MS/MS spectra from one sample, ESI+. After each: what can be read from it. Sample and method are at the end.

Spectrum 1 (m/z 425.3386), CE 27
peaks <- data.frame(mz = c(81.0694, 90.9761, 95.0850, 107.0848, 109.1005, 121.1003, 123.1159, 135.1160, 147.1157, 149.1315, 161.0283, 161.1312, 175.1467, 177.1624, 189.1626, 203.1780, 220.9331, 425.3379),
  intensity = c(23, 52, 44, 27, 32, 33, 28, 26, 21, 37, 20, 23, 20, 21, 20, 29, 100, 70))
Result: Tentative composition C29H45O2+. It comes off at 5.8 min.
Peak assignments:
81.0694: C6H9+
95.0850: C7H11+
107.0848: C8H11+
109.1005: C8H13+
121.1003: C9H13+
123.1159: C9H15+
135.1160: C10H15+
147.1157: C11H15+
149.1315: C11H17+
161.1312: C12H17+
175.1467: C13H19+
177.1624: C13H21+
189.1626: C14H21+
203.1780: C15H23+
425.3379: C29H45O2+ precursor

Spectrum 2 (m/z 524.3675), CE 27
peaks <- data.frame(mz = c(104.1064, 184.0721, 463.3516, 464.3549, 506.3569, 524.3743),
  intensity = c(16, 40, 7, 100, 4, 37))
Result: Tentative composition C26H55NO7P+. The spectrum may be mixed. It comes off at 5.8 min.

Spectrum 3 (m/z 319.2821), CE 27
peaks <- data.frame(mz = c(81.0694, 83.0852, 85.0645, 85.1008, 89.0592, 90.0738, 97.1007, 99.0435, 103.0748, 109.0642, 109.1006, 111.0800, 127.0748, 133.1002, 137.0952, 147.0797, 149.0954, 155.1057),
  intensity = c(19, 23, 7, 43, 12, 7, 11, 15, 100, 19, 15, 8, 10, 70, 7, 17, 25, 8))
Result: Ion C18H39O4+, likely [M+H]+ of C18H38O4; structure open. Class: Organooxygen compounds. This scan alone may not settle the call. It comes off at 5.8 min.
Peak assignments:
81.0694: C6H9+
83.0852: C6H11+
85.0645: C5H9O+
85.1008: C6H13+
97.1007: C7H13+
99.0435: C5H7O2+
103.0748: C5H11O2+
109.0642: C7H9O+
109.1006: C8H13+
111.0800: C7H11O+
127.0748: C7H11O2+
133.1002: C10H13+
137.0952: C9H13O+
155.1057: C9H15O2+

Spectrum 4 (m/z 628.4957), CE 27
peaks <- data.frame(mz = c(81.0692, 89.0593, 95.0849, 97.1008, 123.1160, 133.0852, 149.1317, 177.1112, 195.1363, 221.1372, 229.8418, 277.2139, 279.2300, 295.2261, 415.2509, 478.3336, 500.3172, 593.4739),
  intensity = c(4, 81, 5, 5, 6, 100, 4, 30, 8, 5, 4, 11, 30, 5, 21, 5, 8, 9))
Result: [M+NH4]+ of C32H66O10; a weak lead is CCCCCCCCCCCCCCOCCOCCOCCOCCOCCOCCOCCOCCOCCO or something close to it. Class: Organooxygen compounds. It comes off at 5.8 min.
Peak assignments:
81.0692: C6H9+
89.0593: C4H9O2+
95.0849: C7H11+
97.1008: C7H13+
123.1160: C9H15+
133.0852: C6H13O3+
149.1317: C11H17+
177.1112: C8H17O4+
195.1363: C12H19O2+
221.1372: C10H21O5+
277.2139: C18H29O2+
279.2300: C18H31O2+
295.2261: C18H31O3+
415.2509: C18H39O10+
Possible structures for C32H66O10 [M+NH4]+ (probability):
CCCCCCCCCCCCCCOCCOCCOCCOCCOCCOCCOCCOCCOCCO 62%
none of these 38%

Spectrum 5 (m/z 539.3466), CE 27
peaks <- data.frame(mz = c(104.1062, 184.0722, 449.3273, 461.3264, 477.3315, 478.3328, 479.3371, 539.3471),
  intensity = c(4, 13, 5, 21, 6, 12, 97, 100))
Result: The ion is C32H52KO4+. Another ion of the same compound would help confirm this. Much of the strong signal is not assigned to this ion. It comes off at 5.9 min.

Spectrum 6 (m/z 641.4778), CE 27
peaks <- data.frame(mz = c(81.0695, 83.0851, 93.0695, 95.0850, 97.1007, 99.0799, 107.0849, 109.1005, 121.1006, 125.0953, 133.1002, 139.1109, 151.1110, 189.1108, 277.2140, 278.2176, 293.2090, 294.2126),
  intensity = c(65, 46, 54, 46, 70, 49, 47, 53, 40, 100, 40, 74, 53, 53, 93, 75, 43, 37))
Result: Fragments with one fitting formula: 133.1002 C10H13+, 121.1006 C9H13+, 109.1005 C8H13+, 107.0849 C8H11+, 97.1007 C7H13+, 95.0850 C7H11+, 93.0695 C7H9+, 83.0851 C6H11+, 81.0695 C6H9+. No formula scored well. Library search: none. It comes off at 5.8 min.

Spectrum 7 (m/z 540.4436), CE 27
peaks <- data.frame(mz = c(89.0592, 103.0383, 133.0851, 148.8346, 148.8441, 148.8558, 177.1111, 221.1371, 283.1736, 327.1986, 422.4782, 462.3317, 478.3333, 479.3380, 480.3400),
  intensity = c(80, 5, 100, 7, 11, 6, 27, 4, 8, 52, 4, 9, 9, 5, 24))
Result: [M+NH4]+ of C28H58O8; a weak lead is CCCCCCCCCCCCCCOCCOCCOCCOCCOCCOCCOCCO or something close to it. Class: Organooxygen compounds. It comes off at 5.8 min.
Peak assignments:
103.0383: C4H7O3+
283.1736: C12H27O7+
327.1986: C14H31O8+
Possible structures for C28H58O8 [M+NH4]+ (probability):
CCCCCCCCCCCCCCOCCOCCOCCOCCOCCOCCOCCO 57%
none of these 43%

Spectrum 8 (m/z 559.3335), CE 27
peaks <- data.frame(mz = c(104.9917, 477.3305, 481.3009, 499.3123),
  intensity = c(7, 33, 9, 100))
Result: Precursor loses C2H4O2 to 499.3123. Formula candidates: C29H48N2NaO7+ (89% of fragment height). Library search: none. The spectrum may be mixed. It comes off at 5.8 min.

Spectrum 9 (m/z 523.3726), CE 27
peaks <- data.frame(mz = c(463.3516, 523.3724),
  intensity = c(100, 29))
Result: Ion C32H52NaO4+, likely [M+Na]+ of C32H52O4; structure open. This scan alone may not settle the call. It comes off at 5.9 min.
Peak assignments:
463.3516: C30H48NaO2+ loss of C2H4O2
523.3724: C32H52NaO4+ precursor

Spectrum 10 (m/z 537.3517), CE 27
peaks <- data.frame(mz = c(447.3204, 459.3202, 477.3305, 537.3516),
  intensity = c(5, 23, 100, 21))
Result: Tentative composition C32H50NaO5+. It comes off at 5.8 min.
Peak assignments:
477.3305: C30H46NaO3+ loss of C2H4O2
537.3516: C32H50NaO5+ precursor
Possible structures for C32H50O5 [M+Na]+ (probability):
Alisol B 23-acetate, CC(=O)OC(CC(C)C1=C2CC(O)C3C4(C)CCC(=O)C(C)(C)C4CCC3(C)C2(C)CC1)C1OC1(C)C 37%
Integracide B, C=C(CCC(C)C1CC=C2C3=C(C(O)C(OC(C)=O)C21C)C1(C)CC(O)C(O)C(C)(C)C1CC3)C(C)C 9%
none of these 54%

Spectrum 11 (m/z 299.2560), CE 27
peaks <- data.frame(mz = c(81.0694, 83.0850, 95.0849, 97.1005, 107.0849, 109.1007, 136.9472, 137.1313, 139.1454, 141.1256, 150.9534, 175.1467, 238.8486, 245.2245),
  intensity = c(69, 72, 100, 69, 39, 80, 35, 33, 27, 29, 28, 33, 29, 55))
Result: Tentative composition C18H35O3+. This scan alone may not settle the call. It comes off at 5.8 min.
Peak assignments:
81.0694: C6H9+
83.0850: C6H11+
95.0849: C7H11+
97.1005: C7H13+
107.0849: C8H11+
109.1007: C8H13+
137.1313: C10H17+
141.1256: C9H17O+
245.2245: C18H29+ loss of 3 H2O

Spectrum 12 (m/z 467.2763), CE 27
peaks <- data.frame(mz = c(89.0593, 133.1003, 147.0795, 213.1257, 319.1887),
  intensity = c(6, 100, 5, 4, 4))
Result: Fragments with one fitting formula: 133.1003 C10H13+, 89.0593 C4H9O2+. Formula candidates: C22H44O8P+ (97% of fragment height); C29H39O5+ (97% of fragment height); C24H39N2O7+ (97% of fragment height). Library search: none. It comes off at 5.8 min.

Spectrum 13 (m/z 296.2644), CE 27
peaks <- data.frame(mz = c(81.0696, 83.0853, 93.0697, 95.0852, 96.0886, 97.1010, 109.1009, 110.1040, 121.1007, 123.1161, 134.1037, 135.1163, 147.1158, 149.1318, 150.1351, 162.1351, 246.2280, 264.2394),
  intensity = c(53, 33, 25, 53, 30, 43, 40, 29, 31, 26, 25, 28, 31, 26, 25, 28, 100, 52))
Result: Tentative composition C19H35O2+. What was isolated is the M+1 isotope of that ion. It comes off at 5.8 min.

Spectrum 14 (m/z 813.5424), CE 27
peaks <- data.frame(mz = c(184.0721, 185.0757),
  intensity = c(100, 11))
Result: Tentative composition C44H79NO10P+. What was isolated is the M+1 isotope of that ion. It comes off at 5.8 min.

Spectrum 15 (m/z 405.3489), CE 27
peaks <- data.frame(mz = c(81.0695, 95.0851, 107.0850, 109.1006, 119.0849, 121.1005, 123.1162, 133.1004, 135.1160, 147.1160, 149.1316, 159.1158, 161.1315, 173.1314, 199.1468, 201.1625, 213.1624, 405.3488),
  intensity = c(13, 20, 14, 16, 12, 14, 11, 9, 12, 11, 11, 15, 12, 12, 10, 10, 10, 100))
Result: Tentative composition C30H45+. It comes off at 5.9 min.
Peak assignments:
81.0695: C6H9+
95.0851: C7H11+
107.0850: C8H11+
109.1006: C8H13+
119.0849: C9H11+
121.1005: C9H13+
123.1162: C9H15+
133.1004: C10H13+
135.1160: C10H15+
147.1160: C11H15+
149.1316: C11H17+
159.1158: C12H15+
161.1315: C12H17+
173.1314: C13H17+
199.1468: C15H19+
201.1625: C15H21+
213.1624: C16H21+
405.3488: C30H45+ precursor

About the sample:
Organism: Helicoverpa armigera
Mass spectrometer: Thermo Fusion Tribrid Orbitrap
Material: whole larvae
Medium: artificial diet
Method: positive mode
Time: early response (0.5-6 h)
Treatment: artificial diet (control)
This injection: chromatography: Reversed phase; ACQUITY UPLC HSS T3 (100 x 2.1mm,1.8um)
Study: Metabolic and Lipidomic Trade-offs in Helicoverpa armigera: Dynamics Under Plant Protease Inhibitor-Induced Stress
